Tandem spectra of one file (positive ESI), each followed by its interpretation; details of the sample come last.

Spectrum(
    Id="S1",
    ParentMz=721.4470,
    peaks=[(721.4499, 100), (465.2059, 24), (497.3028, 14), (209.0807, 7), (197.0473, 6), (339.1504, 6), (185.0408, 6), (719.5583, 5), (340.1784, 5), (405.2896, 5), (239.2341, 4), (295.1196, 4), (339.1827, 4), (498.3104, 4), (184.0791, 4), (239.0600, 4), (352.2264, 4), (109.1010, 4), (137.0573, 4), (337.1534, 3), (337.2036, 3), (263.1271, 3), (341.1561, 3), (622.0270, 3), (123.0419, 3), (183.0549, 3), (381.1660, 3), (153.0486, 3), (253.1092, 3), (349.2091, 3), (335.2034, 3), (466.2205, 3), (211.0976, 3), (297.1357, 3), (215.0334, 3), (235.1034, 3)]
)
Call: Small ions: 109.1010 C8H13+. No formula scored well. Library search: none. Retention time: 12.1 min.

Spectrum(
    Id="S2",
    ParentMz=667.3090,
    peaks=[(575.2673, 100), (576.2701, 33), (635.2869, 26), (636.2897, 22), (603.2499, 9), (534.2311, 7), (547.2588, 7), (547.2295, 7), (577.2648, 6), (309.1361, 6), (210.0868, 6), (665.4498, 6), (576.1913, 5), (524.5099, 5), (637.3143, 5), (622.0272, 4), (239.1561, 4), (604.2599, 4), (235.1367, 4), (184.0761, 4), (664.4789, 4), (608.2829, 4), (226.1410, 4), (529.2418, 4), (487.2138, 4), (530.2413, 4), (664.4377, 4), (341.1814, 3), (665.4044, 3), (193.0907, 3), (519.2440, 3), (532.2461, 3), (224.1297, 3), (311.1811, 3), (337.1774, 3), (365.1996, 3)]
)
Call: Ion C38H43N4O7+, likely [M+H]+ of C38H42N4O7; structure open. Class: Tetrapyrroles and derivatives. This scan alone may not settle the call. Estimated probability 0.87. Retention time: 12.1 min.
Peak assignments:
  m/z 184.0761 C12H10NO+
  m/z 210.0868 C9H12N3O3+
  m/z 547.2588 C35H35N2O4+
  m/z 575.2673 C35H35N4O4+
  m/z 577.2648 C31H37N4O7+
  m/z 603.2499 C37H35N2O6+
  m/z 635.2869 C37H39N4O6+
  m/z 636.2897 C37H40N4O6+•

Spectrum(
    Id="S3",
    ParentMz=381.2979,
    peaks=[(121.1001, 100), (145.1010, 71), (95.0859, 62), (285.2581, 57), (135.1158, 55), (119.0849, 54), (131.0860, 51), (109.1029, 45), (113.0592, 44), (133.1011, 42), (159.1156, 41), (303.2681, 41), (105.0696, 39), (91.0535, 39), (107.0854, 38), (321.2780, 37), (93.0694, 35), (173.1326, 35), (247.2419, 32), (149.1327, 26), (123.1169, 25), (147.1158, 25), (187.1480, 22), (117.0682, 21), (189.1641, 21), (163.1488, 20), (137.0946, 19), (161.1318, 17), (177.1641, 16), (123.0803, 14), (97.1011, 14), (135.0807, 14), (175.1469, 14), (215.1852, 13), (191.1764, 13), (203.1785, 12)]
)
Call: Ion C23H41O4+, likely [M+H]+ of C23H40O4; structure open. Estimated probability 0.70. Retention time: 11.2 min.
Peak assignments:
  m/z 91.0535 C7H7+
  m/z 93.0694 C7H9+
  m/z 95.0859 C7H11+
  m/z 97.1011 C7H13+
  m/z 105.0696 C8H9+
  m/z 107.0854 C8H11+
  m/z 113.0592 C6H9O2+
  m/z 119.0849 C9H11+
  m/z 121.1001 C9H13+
  m/z 123.0803 C8H11O+
  m/z 123.1169 C9H15+
  m/z 131.0860 C10H11+
  m/z 133.1011 C10H13+
  m/z 135.0807 C9H11O+
  m/z 135.1158 C10H15+
  m/z 145.1010 C11H13+
  m/z 147.1158 C11H15+
  m/z 149.1327 C11H17+
  m/z 159.1156 C12H15+
  m/z 161.1318 C12H17+
  m/z 163.1488 C12H19+
  m/z 173.1326 C13H17+
  m/z 175.1469 C13H19+
  m/z 177.1641 C13H21+
  m/z 187.1480 C14H19+
  m/z 189.1641 C14H21+
  m/z 203.1785 C15H23+
  m/z 247.2419 C18H31+
  m/z 285.2581 C21H33+
  m/z 303.2681 C21H35O+
  m/z 321.2780 C21H37O2+

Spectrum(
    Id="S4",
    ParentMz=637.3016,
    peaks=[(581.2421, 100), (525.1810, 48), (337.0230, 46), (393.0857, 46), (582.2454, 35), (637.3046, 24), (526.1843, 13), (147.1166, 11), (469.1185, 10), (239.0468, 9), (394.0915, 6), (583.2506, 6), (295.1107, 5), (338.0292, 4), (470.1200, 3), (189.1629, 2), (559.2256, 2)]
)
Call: Tentative composition C33H51O8P2+. Estimated probability 0.58. Retention time: 11.9 min.
Possible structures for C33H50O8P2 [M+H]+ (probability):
  CC(C)(C)c1ccc(OP2(=O)OCC3(CO2)COP(=O)(Oc2ccc(C(C)(C)C)cc2C(C)(C)C)OC3)c(C(C)(C)C)c1 47%
  other 53%
Peak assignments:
  m/z 147.1166 C11H15+
  m/z 239.0468 C11H12O4P+
  m/z 295.1107 C22H15O+
  m/z 337.0230 C11H15O8P2+
  m/z 393.0857 C15H23O8P2+
  m/z 469.1185 C21H27O8P2+
  m/z 525.1810 C25H35O8P2+
  m/z 581.2421 C29H43O8P2+
  m/z 637.3046 C33H51O8P2+ (precursor)

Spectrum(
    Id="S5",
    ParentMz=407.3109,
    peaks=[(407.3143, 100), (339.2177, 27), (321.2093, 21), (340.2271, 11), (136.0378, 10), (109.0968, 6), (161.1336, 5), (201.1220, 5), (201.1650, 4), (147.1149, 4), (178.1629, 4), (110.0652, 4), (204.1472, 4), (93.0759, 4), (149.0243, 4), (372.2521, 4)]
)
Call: Ion formula C23H44NaO4+; adduct and structure open. Another ion of the same compound would help confirm this. Retention time: 11.8 min.

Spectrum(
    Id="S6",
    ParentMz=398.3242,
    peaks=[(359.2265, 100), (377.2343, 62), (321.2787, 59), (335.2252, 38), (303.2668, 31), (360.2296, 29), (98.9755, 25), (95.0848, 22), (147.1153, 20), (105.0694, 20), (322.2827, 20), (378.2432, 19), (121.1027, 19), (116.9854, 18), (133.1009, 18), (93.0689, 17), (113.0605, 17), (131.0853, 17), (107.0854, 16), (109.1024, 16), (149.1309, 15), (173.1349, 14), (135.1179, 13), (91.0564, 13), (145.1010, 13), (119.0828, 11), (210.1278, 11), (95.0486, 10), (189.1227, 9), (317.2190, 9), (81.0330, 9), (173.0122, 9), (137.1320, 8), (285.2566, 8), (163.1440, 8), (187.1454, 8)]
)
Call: Ion C23H44NO4+, likely [M+NH4]+ of C23H40O4; structure open. Much of the strong signal is not assigned to this ion. Retention time: 11.2 min.

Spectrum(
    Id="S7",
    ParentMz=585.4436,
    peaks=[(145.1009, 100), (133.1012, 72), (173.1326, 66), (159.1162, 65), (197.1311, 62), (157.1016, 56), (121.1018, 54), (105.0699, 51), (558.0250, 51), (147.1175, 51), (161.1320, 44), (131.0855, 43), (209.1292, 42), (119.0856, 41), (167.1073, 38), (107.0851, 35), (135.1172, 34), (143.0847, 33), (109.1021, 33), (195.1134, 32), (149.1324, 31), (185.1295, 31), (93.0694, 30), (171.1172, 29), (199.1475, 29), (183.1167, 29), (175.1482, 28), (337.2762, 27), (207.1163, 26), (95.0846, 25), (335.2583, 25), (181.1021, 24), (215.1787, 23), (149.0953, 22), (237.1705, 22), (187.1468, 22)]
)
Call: Small ions: 173.1326 C13H17+, 171.1172 C13H15+, 161.1320 C12H17+, 159.1162 C12H15+, 157.1016 C12H13+, 149.1324 C11H17+, 145.1009 C11H13+, 143.0847 C11H11+, 135.1172 C10H15+, 133.1012 C10H13+, 131.0855 C10H11+, 121.1018 C9H13+, 119.0856 C9H11+, 107.0851 C8H11+, 105.0699 C8H9+, 95.0846 C7H11+, 93.0694 C7H9+. No formula scored well. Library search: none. Retention time: 12.0 min.

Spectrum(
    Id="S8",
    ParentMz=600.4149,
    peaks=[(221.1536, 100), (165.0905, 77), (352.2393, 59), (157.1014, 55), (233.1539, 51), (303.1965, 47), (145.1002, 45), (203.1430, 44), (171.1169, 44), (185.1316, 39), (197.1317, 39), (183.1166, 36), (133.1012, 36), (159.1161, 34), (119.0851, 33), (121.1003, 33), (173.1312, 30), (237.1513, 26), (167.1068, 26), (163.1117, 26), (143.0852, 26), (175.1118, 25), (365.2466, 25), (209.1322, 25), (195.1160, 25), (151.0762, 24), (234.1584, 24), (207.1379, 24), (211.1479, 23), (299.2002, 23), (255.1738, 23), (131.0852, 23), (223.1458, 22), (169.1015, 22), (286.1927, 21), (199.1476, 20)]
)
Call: Small ions: 171.1169 C13H15+, 169.1015 C13H13+, 163.1117 C11H15O+, 159.1161 C12H15+, 157.1014 C12H13+, 145.1002 C11H13+, 143.0852 C11H11+, 133.1012 C10H13+, 131.0852 C10H11+, 121.1003 C9H13+, 119.0851 C9H11+. Tentative formulas, best first: C36H59NO4P+ 0.14. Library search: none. Retention time: 11.3 min.

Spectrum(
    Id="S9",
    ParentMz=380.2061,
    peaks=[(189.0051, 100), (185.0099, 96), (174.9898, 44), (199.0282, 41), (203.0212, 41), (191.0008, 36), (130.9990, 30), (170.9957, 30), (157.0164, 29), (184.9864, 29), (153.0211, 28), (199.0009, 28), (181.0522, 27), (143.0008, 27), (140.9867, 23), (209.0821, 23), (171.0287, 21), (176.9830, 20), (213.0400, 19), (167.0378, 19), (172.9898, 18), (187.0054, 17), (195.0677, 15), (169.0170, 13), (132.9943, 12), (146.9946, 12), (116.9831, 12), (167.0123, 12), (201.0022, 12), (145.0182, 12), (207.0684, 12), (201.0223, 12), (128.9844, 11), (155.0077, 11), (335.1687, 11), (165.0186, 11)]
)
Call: Reads as metal adduct ion. Estimated probability 0.60. Retention time: 11.9 min.

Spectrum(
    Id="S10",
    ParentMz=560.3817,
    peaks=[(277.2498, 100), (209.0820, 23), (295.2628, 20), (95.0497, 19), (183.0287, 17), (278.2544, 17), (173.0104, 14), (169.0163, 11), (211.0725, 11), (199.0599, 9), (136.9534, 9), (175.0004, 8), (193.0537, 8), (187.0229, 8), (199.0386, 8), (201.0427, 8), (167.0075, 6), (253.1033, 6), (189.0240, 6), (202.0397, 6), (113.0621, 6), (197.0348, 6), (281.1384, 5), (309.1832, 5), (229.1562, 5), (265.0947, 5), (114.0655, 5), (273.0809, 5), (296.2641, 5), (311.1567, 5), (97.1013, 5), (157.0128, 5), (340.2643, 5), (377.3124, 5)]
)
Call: Small ions: 114.0655 C4H8N3O+, 95.0497 C6H7O+. No formula scored well. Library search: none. Retention time: 11.3 min.

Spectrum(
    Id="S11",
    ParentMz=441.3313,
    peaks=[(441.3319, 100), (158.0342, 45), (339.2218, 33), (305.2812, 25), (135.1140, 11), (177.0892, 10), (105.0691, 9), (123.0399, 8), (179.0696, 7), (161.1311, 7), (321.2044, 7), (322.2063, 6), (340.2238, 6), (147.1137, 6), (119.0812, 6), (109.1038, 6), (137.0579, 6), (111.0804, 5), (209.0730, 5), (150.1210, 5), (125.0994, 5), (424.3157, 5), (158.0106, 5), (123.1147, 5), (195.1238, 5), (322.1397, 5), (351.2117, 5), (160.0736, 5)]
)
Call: Tentative composition C27H46NaO3+. Estimated probability 0.56. Retention time: 11.9 min.
Possible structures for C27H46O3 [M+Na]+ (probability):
  CC(C)CCCC(C)C1CCC2C3C=CC4(OO)CC(O)CCC4(C)C3CCC12C 6%
  cholestan-6-oxo-3,5-diol (LMST01010126), CC(C)CCCC(C)C1CCC2C3CC(=O)C4(O)CC(O)CCC4(C)C3CCC12C 4%
  other 90%
Peak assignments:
  m/z 105.0691 C8H9+
  m/z 111.0804 C7H11O+
  m/z 137.0579 C6H10NaO2+
  m/z 158.0342 C8H7NaO2+•
  m/z 177.0892 C9H14NaO2+
  m/z 179.0696 C10H11O3+
  m/z 305.2812 C19H38NaO+
  m/z 441.3319 C27H46NaO3+ (precursor)

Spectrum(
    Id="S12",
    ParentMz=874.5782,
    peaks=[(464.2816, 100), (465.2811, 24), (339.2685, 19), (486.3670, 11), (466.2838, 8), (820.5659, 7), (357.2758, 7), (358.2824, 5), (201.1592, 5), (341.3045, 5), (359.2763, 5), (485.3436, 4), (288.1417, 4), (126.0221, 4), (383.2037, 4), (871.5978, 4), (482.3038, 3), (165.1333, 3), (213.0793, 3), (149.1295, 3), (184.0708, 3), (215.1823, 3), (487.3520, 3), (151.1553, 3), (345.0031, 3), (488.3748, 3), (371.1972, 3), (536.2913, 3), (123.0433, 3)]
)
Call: Tentatively CC(CCC(=O)OC1CCC2(C)C(C1)CC(O)C1C2CCC2(C)C(C(C)CCC(=O)NCCS(=O)(=O)O)CCC12)C1CCC2C3C(O)CC4CC(O)CCC4(C)C3CCC12C or a related isomer (C50H83NO9S, [M+H]+). Class: Steroids and steroid derivatives. Estimated probability 0.52. Retention time: 11.8 min.
Possible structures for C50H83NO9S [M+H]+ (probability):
  CC(CCC(=O)OC1CCC2(C)C(CCC3C2CC(O)C2(C)C(C(C)CCC(=O)NCCS(=O)(=O)O)CCC32)C1)C1CCC2C3C(O)CC4CC(O)CCC4(C)C3CCC12C 21%
  CC(CCC(=O)OC1CCC2(C)C(C1)CC(O)C1C2CCC2(C)C(C(C)CCC(=O)NCCS(=O)(=O)O)CCC12)C1CCC2C3C(O)CC4CC(O)CCC4(C)C3CCC12C 15%
  CC(CCC(=O)OC1CCC2(C)C(CCC3C2CC(O)C2(C)C(C(C)CCC(=O)NCCS(=O)(=O)O)CCC32)C1)C1CCC2C3CCC4CC(O)CCC4(C)C3CC(O)C12C (in silico) 4%
  CC(CCC(=O)OC1CC2CC(O)CCC2(C)C2CCC3(C)C(C(C)CCC(=O)NCCS(=O)(=O)O)CCC3C12)C1CCC2C3C(O)CC4CC(O)CCC4(C)C3CCC12C 3%
  other 57%
Peak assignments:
  m/z 126.0221 C2H8NO3S+
  m/z 288.1417 C17H22NOS+
  m/z 339.2685 C24H35O+
  m/z 341.3045 C21H41O3+
  m/z 359.2763 C24H39S+
  m/z 464.2816 C26H42NO4S+
  m/z 465.2811 C30H41O2S+
  m/z 485.3436 C31H49O2S+
  m/z 486.3670 C31H50O4+•

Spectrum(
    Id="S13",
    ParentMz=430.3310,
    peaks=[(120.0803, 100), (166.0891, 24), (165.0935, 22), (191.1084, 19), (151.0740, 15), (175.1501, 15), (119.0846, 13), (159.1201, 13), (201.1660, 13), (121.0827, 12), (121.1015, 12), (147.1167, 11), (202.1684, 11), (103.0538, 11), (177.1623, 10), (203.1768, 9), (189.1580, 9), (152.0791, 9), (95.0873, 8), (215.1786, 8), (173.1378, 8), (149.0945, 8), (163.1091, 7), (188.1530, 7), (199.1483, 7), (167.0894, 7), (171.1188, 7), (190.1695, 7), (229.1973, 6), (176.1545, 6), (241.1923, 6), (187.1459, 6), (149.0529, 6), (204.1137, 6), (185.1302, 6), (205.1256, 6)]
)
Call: Tentative composition C27H44NO3+. Retention time: 11.8 min.

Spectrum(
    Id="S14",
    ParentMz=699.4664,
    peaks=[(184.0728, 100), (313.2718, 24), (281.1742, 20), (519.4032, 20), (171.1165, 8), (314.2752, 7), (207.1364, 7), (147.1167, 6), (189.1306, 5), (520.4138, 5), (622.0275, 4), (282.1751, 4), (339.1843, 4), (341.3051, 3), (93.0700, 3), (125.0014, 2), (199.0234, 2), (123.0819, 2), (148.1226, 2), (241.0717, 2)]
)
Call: Small ions: 171.1165 C13H15+, 147.1167 C11H15+. No formula scored well. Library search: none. Retention time: 12.1 min.

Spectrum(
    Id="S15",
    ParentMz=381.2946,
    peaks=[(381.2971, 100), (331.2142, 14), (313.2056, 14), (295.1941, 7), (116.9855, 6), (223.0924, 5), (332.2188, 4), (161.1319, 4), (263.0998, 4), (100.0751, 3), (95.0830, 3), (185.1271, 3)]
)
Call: Ion formula C21H42NaO4+; adduct and structure open. Another ion of the same compound would help confirm this. Retention time: 11.5 min.

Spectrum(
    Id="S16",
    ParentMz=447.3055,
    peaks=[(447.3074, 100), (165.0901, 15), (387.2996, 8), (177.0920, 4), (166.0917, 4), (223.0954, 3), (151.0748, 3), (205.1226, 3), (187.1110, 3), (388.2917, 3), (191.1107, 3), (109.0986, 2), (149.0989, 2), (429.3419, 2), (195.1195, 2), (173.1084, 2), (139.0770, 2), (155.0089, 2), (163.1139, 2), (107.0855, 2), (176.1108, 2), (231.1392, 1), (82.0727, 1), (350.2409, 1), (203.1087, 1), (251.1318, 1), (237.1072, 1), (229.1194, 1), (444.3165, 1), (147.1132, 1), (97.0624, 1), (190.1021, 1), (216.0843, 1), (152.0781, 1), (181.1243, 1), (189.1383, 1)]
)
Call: Tentative composition C25H44NaO5+. Another ion of the same compound would help confirm this. Retention time: 12.0 min.

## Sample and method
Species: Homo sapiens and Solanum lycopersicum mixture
Mass spectrometer: maXis
Extract: 70/30 methanol/water, SPE Oasis HLB
Serum percent: 0
Material: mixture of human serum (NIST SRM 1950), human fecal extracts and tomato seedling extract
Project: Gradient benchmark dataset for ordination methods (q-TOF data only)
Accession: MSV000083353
